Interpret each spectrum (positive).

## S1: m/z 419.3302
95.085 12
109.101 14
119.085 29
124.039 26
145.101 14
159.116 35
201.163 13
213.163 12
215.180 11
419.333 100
By mass alone: 159.116 C12H15+, 145.101 C11H13+, 124.039 C6H6NO2+, 119.085 C9H11+, 109.101 C8H13+, 95.085 C7H11+. Retention time: 268 s.

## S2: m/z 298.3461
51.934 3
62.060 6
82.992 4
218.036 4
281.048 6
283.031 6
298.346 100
Composition C20H44N+; not identified further. A better scan would help confirm this. Retention time: 405 s.

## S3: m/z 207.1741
84.960 100
105.070 19 C8H9+ (C6H14O lost)
115.964 37
119.085 25 C9H11+ (C5H12O lost)
133.101 22 C10H13+ (C4H10O lost)
143.997 22
147.117 36 C11H15+ (C3H8O lost)
149.132 41 C11H17+ (C3H6O lost)
189.163 35 C14H21+ (H2O lost)
207.174 40 precursor
Composition C14H23O+; not identified further. Retention time: 340 s.

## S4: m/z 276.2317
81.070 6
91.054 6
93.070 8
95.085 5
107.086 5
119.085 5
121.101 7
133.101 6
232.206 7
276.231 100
Candidate ion formulas, none certain: C18H30NO+ 0.85. Under C18H30NO+: fragment formulas: 232.206 C16H26N+, 133.101 C10H13+, 121.101 C9H13+, 119.085 C9H11+, 107.086 C8H11+, 95.085 C7H11+, 93.070 C7H9+, 91.054 C7H7+, 81.070 C6H9+. Retention time: 296 s.

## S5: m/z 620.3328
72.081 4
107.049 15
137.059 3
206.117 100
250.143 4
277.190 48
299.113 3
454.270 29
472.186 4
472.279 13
By mass alone: 107.049 C7H7O+. Candidate ion formulas, none certain: C35H46N3O7+ 0.09. Retention time: 236 s.

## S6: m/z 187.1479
69.034 8
81.034 19
85.028 17
88.022 14
109.028 7
127.039 14
131.085 23 C10H11+ (C4H8 lost)
145.101 68 C11H13+ (C3H6 lost)
159.118 23 C12H15+ (C2H4 lost)
187.148 100 precursor
Tentative composition C14H19+. Retention time: 238 s.

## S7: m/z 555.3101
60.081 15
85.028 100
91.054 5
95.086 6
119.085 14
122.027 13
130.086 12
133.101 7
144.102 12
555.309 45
By mass alone: 144.102 C7H14NO2+, 133.101 C10H13+, 130.086 C6H12NO2+, 119.085 C9H11+, 95.086 C7H11+, 91.054 C7H7+, 85.028 C4H5O2+, 60.081 C3H10N+. Often a marker: 85.028 (the acylcarnitine marker); isomers are possible. Candidate ion formulas, none certain: C28H47N2O7S+ 0.17. Retention time: 299 s.

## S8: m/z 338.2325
60.081 16 C3H10N+
81.070 13 C6H9+
85.028 100 C4H5O2+
93.070 19 C7H9+
95.086 5 C7H11+
107.085 14 C8H11+
135.116 34 C10H15+
159.117 6 C12H15+ (C7H17NO4 lost)
209.134 6
338.231 62 precursor
Tentatively the lipid CAR 12:3 (C19H31NO4, [M+H]+). Retention time: 265 s.

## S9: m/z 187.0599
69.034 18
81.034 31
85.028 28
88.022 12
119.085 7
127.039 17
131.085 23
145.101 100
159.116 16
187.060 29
Tentative composition C8H11O5+. Retention time: 236 s.

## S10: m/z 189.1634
81.070 13 C6H9+ (C8H12 lost)
95.085 15 C7H11+ (C7H10 lost)
105.070 18 C8H9+ (C6H12 lost)
107.085 6 C8H11+ (C6H10 lost)
119.085 27 C9H11+ (C5H10 lost)
133.101 28 C10H13+ (C4H8 lost)
147.117 17 C11H15+ (C3H6 lost)
161.133 15 C12H17+ (C2H4 lost)
162.055 47
189.164 100 precursor
Composition C14H21+; not identified further. Retention time: 338 s.
Chance of each structure for C14H22O [M+H-H2O]+: C=C(C)C1CCC2(C)CCC(O)C=C2C1 (0.09) | CC1(O)CCC2C=CCC3C(C21)C3(C)C (in silico) (0.03) | CC1=CC2(C=CC(C)O2)C(C(C)C)CC1 (0.03) | not listed (0.85)

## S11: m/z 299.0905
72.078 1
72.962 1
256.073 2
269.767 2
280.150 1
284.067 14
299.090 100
Likely formula C17H14O5 ([M+H]+, ion C17H15O5+). Retention time: 279 s.

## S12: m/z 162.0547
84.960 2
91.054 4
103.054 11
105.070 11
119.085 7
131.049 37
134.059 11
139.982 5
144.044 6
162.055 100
Tentative composition C9H8NO2+. The call may need more than this one scan. Retention time: 242 s.

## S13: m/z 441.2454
52.907 8
104.109 8
107.086 9 C8H11+
127.000 14 C3H4NaO4+
177.055 17 C10H9O3+
177.164 8 C13H21+
319.223 11
337.236 76 C20H33O4+ (CH5NaO4 lost)
441.246 100 precursor
Likely formula C21H38O8 ([M+Na]+, ion C21H38NaO8+). Retention time: 271 s.

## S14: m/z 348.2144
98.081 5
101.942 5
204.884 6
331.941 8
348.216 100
Composition C18H31NNaO4+; not identified further. A better scan would help confirm this. Retention time: 270 s.

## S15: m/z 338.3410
57.070 47 C4H9+
69.070 53 C5H9+
71.086 33 C5H11+
81.070 31 C6H9+
83.086 69 C6H11+
95.085 40 C7H11+
97.101 57 C7H13+
135.117 33 C10H15+
321.315 36 C22H41O+ (NH3 lost)
338.341 100 precursor
Likely formula C22H43NO ([M+H]+, ion C22H44NO+). Class: Fatty Acyls. Retention time: 549 s.

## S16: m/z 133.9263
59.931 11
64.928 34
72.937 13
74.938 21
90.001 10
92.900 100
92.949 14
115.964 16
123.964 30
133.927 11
Likely inorganic or metal-containing ion. Retention time: 719 s.

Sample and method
Organism or sample type: Mus musculus
Instrument: Q Exactive
Preparation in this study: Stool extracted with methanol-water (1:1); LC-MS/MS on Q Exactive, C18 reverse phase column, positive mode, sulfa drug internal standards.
Sample metadata: treatment: MV; extract: methanol-water (1:1); time: pre sleep deprivation; latitude and longitude as deposited: 42.06 N, 87.67 W; method: C18 reverse phase, positive mode, Q Exactive; strain: C57BL/6N; sleep: ad libitum; material: stool
Project: ONR Primary - Stool
MassIVE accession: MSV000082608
